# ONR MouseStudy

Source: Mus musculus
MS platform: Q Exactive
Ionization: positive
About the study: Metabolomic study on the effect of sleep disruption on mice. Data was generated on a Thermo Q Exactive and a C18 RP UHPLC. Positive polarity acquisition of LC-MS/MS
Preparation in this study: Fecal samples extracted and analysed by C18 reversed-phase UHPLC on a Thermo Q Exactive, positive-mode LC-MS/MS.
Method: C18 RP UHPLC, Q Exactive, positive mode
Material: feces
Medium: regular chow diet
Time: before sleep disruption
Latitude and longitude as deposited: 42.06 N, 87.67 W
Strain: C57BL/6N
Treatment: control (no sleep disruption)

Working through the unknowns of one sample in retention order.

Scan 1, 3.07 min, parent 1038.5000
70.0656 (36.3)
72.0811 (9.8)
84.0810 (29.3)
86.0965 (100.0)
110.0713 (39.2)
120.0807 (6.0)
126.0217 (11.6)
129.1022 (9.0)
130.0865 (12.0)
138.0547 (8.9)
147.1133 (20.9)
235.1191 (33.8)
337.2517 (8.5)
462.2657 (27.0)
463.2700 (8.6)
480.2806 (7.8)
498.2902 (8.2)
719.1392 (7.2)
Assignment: By mass alone: 120.0807 C8H10N+, 86.0965 C5H12N+, 84.0810 C5H10N+, 72.0811 C4H10N+, 70.0656 C4H8N+. Formula: undetermined. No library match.

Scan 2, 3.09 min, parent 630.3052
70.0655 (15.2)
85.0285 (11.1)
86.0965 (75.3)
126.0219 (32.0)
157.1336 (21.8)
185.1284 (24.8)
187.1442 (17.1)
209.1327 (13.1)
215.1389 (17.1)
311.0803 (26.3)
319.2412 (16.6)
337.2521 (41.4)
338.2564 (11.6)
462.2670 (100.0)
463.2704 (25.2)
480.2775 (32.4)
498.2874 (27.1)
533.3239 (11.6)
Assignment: Tentative composition C26H52N3O10S2+. This ion alone may not settle the call.
Assigned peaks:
70.0655 = C4H8N+
85.0285 = C4H5O2+
86.0965 = C5H12N+
126.0219 = C2H8NO3S+
157.1336 = C8H17N2O+
185.1284 = C9H17N2O2+
187.1442 = C9H19N2O2+
215.1389 = C10H19N2O3+
462.2670 = C22H40NO9+ (C4H12N2OS2 lost)
480.2775 = C22H42NO10+ (C4H10N2S2 lost)
498.2874 = C21H44N3O8S+ (C5H8O2S lost)
533.3239 = C26H49N2O7S+ (H3NO3S lost)

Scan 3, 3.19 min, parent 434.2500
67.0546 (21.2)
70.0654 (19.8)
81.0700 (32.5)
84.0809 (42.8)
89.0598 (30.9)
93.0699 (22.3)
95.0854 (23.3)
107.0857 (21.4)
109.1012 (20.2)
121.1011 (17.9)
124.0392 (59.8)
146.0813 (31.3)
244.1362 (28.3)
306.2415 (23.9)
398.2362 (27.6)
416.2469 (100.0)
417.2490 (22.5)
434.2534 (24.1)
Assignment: By mass alone: 146.0813 C6H12NO3+, 109.1012 C8H13+, 107.0857 C8H11+, 95.0854 C7H11+, 93.0699 C7H9+, 89.0598 C4H9O2+, 84.0809 C5H10N+, 81.0700 C6H9+, 70.0654 C4H8N+, 67.0546 C5H7+. Formula: undetermined. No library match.

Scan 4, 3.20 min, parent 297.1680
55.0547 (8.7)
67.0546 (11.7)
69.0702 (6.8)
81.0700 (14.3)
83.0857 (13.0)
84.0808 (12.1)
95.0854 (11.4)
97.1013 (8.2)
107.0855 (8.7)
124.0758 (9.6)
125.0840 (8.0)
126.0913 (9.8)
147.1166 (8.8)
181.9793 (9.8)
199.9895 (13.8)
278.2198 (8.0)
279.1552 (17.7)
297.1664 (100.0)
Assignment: By mass alone: 147.1166 C11H15+, 107.0855 C8H11+, 97.1013 C7H13+, 95.0854 C7H11+, 84.0808 C5H10N+, 83.0857 C6H11+, 81.0700 C6H9+, 69.0702 C5H9+, 67.0546 C5H7+, 55.0547 C4H7+. Formula: undetermined. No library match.

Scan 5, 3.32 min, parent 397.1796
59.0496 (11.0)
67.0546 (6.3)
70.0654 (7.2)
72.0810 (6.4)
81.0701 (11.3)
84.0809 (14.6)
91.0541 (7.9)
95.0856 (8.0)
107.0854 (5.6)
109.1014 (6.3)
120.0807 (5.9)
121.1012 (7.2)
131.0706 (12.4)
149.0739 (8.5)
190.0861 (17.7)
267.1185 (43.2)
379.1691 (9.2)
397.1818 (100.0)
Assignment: Likely formula C19H28N2O5S ([M+H]+, ion C19H29N2O5S+). This scan alone may not settle the call.
Assigned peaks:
59.0496 = C3H7O+
67.0546 = C5H7+
70.0654 = C4H8N+
72.0810 = C4H10N+
81.0701 = C6H9+
84.0809 = C5H10N+
91.0541 = C7H7+
95.0856 = C7H11+
107.0854 = C8H11+
109.1014 = C8H13+
120.0807 = C8H10N+
131.0706 = C6H11O3+
149.0739 = C5H13N2OS+
190.0861 = C11H12NO2+
267.1185 = C18H19S+ (CH10N2O5 lost)
379.1691 = C19H27N2O4S+ (H2O lost)
397.1818 = C19H29N2O5S+ precursor
Candidates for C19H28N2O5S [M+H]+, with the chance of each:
CC(C)(CO)C(O)C(=O)NCCC(=O)NCCSC(=O)Cc1ccccc1 (in silico), p=19%
not listed, p=81%

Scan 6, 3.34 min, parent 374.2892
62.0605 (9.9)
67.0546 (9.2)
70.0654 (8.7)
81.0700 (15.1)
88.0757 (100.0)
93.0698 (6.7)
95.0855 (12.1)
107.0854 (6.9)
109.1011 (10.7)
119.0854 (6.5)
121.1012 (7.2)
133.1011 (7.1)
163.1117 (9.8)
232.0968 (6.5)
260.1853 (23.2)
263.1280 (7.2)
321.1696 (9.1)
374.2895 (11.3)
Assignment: Tentative composition C20H40NO5+. This scan alone may not settle the call.
Assigned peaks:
62.0605 = C2H8NO+
67.0546 = C5H7+
70.0654 = C4H8N+
81.0700 = C6H9+
88.0757 = C4H10NO+
93.0698 = C7H9+
95.0855 = C7H11+
107.0854 = C8H11+
109.1011 = C8H13+
119.0854 = C9H11+
163.1117 = C11H15O+
260.1853 = C13H26NO4+ (C7H14O lost)
374.2895 = C20H40NO5+ precursor

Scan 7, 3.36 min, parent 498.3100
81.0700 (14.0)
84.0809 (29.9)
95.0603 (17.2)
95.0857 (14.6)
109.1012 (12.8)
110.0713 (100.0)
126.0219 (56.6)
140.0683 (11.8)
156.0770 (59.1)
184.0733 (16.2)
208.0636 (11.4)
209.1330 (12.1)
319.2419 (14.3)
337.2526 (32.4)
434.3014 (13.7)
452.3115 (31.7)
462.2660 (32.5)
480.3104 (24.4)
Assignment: By mass alone: 109.1012 C8H13+, 95.0857 C7H11+, 95.0603 C5H7N2+, 84.0809 C5H10N+, 81.0700 C6H9+. Formula: undetermined. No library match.

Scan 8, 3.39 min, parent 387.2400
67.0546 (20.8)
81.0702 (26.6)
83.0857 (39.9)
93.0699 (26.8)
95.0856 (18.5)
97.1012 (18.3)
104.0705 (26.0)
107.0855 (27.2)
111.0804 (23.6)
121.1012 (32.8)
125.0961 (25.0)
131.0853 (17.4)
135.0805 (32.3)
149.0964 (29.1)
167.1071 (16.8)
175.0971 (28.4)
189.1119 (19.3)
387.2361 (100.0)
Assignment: By mass alone: 131.0853 C10H11+, 107.0855 C8H11+, 104.0705 C4H10NO2+, 97.1012 C7H13+, 95.0856 C7H11+, 93.0699 C7H9+, 83.0857 C6H11+, 81.0702 C6H9+, 67.0546 C5H7+. Formula: undetermined. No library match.

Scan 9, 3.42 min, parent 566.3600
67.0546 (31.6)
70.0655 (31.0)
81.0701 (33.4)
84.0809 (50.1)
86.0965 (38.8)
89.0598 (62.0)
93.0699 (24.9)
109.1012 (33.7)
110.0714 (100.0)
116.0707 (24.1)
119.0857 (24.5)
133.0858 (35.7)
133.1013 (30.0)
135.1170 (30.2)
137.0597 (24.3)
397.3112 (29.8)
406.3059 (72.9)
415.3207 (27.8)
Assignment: By mass alone: 135.1170 C10H15+, 119.0857 C9H11+, 116.0707 C5H10NO2+, 109.1012 C8H13+, 93.0699 C7H9+, 89.0598 C4H9O2+, 86.0965 C5H12N+, 84.0809 C5H10N+, 81.0701 C6H9+, 70.0655 C4H8N+, 67.0546 C5H7+. Formula: undetermined. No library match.

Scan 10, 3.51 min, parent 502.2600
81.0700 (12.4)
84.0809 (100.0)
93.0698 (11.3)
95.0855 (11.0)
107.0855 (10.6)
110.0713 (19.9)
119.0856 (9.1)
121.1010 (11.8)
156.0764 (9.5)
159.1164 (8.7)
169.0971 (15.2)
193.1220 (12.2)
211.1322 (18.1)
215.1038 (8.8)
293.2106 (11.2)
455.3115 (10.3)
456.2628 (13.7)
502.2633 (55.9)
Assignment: By mass alone: 159.1164 C12H15+, 119.0856 C9H11+, 107.0855 C8H11+, 95.0855 C7H11+, 93.0698 C7H9+, 84.0809 C5H10N+, 81.0700 C6H9+. Formula: undetermined. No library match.

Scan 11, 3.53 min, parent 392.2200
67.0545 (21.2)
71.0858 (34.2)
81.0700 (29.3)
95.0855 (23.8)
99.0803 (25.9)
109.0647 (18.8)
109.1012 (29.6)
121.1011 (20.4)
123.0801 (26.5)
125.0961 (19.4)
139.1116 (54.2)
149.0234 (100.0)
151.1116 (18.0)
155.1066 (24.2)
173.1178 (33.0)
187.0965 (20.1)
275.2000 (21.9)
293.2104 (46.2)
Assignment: By mass alone: 173.1178 C9H17O3+, 109.1012 C8H13+, 95.0855 C7H11+, 81.0700 C6H9+, 71.0858 C5H11+, 67.0545 C5H7+. Formula candidates: C18H35NO6P+ (score 0.10, explains 100%). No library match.

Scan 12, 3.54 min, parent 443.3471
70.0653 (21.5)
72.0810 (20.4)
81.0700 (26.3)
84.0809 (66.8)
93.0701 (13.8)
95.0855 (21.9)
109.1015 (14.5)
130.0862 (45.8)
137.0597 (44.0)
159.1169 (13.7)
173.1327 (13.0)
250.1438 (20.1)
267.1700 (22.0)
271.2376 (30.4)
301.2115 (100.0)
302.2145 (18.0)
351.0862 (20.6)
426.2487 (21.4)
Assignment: Tentative composition C24H47N2O5+. This ion alone may not settle the call.
Assigned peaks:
70.0653 = C4H8N+
72.0810 = C4H10N+
81.0700 = C6H9+
84.0809 = C5H10N+
93.0701 = C7H9+
95.0855 = C7H11+
109.1015 = C8H13+
130.0862 = C6H12NO2+
137.0597 = C8H9O2+
159.1169 = C12H15+
173.1327 = C13H17+
271.2376 = C15H31N2O2+ (C9H16O3 lost)
301.2115 = C15H29N2O4+ (C9H18O lost)

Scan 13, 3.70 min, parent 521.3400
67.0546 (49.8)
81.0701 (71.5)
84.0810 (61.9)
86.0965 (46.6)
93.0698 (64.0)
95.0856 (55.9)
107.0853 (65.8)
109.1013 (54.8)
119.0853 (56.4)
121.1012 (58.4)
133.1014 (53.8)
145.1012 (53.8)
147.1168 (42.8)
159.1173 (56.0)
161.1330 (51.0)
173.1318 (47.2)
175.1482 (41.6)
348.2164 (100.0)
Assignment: By mass alone: 161.1330 C12H17+, 159.1173 C12H15+, 147.1168 C11H15+, 145.1012 C11H13+, 119.0853 C9H11+, 109.1013 C8H13+, 107.0853 C8H11+, 95.0856 C7H11+, 93.0698 C7H9+, 86.0965 C5H12N+, 84.0810 C5H10N+, 81.0701 C6H9+, 67.0546 C5H7+. Formula candidates: C29H49N2O4S+ (score 0.28, explains 100%). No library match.

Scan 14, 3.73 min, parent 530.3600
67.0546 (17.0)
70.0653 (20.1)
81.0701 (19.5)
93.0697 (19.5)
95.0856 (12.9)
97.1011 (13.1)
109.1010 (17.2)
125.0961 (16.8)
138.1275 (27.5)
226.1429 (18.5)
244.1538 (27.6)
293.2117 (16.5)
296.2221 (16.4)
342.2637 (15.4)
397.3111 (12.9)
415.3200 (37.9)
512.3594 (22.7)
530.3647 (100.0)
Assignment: By mass alone: 138.1275 C9H16N+, 109.1010 C8H13+, 97.1011 C7H13+, 95.0856 C7H11+, 93.0697 C7H9+, 81.0701 C6H9+, 70.0653 C4H8N+, 67.0546 C5H7+. Formula candidates: C28H53NO6P+ (score 0.37, explains 94%). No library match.

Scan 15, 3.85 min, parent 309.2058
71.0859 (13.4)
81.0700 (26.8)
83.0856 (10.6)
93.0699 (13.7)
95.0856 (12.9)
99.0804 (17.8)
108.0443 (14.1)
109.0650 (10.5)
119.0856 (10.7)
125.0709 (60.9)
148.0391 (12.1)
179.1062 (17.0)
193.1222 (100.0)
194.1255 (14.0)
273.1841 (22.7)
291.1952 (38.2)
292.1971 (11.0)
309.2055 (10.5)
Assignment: Likely the lipid FA 18:4;O2 (C18H28O4, [M+H]+).
Assigned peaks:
71.0859 = C5H11+
81.0700 = C6H9+
83.0856 = C6H11+
93.0699 = C7H9+
95.0856 = C7H11+
99.0804 = C6H11O+
109.0650 = C7H9O+
119.0856 = C9H11+ (C9H18O4 lost)
179.1062 = C11H15O2+ (C7H14O2 lost)
193.1222 = C12H17O2+ (C6H12O2 lost)
273.1841 = C18H25O2+ (2 H2O lost)
291.1952 = C18H27O3+ (H2O lost)
309.2055 = C18H29O4+ precursor
